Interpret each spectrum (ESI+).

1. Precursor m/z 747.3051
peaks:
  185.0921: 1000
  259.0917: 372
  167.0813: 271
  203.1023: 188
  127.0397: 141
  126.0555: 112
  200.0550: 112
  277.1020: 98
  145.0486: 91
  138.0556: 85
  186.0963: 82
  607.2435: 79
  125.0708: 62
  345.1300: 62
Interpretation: Small ions: 138.0556 C7H8NO2+, 127.0397 C6H7O3+, 126.0555 C6H8NO2+. Observed at 2.5 min.

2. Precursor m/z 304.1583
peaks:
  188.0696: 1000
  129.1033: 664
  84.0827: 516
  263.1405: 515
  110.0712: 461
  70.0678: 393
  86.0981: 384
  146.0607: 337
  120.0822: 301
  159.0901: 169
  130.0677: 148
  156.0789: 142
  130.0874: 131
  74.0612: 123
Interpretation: Small ions: 110.0712 C5H8N3+. Possible markers: 110.0712 (histidine immonium). Observed at 3.0 min.

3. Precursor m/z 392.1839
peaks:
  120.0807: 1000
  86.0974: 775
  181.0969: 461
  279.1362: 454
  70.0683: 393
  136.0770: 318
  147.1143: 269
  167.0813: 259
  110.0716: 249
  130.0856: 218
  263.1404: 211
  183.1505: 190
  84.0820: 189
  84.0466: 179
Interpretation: Precursor loses C5H7NO3 to 263.1404. Small ions: 110.0716 C5H8N3+. Possible markers: 110.0716 (histidine immonium). Observed at 3.3 min.

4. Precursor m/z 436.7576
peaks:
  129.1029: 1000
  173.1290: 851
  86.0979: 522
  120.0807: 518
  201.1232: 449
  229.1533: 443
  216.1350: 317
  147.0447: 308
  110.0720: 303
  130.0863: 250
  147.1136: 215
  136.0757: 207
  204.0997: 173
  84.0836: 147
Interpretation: Small ions: 173.1290 C8H17N2O2+, 136.0757 C8H10NO+, 130.0863 C6H12NO2+, 129.1029 C6H13N2O+. Possible markers: 136.0757 (tyrosine immonium). Observed at 3.7 min.

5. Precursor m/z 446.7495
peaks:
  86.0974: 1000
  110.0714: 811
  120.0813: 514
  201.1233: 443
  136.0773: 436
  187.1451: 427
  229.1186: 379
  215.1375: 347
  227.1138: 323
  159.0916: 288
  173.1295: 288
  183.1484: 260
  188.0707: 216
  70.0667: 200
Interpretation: Small ions: 159.0916 C10H11N2+, 110.0714 C5H8N3+. Possible markers: 159.0916 (tryptophan immonium), 110.0714 (histidine immonium). Observed at 3.7 min.

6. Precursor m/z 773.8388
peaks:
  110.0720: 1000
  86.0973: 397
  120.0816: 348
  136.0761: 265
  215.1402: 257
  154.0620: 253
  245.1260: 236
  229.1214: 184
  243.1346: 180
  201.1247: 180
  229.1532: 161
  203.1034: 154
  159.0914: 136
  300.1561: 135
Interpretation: Small ions: 159.0914 C10H11N2+, 136.0761 C8H10NO+. Possible markers: 136.0761 (tyrosine immonium). Observed at 4.1 min.

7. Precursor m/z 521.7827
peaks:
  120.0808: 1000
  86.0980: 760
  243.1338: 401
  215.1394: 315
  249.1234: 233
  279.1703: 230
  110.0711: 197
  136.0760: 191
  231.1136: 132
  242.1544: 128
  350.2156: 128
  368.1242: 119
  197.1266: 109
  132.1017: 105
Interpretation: Small ions: 136.0760 C8H10NO+, 110.0711 C5H8N3+. Possible markers: 136.0760 (tyrosine immonium), 110.0711 (histidine immonium). Observed at 4.2 min.

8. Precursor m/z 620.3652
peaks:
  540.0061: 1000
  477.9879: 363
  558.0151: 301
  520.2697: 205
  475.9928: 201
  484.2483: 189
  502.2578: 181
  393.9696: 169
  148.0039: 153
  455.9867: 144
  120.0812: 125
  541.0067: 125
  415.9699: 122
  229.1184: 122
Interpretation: Ion C31H50N5O8+, likely [M+H]+ of C31H49N5O8; structure open. Much of the strong signal is not assigned to this ion. Observed at 4.6 min.

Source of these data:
Organism: Mus musculus
Instrument: maXis
Study design: Untargeted LC-MS/MS metabolomics of mouse samples from a study of type I and type II natural killer T cells in non-alcoholic steatohepatitis.
Preparation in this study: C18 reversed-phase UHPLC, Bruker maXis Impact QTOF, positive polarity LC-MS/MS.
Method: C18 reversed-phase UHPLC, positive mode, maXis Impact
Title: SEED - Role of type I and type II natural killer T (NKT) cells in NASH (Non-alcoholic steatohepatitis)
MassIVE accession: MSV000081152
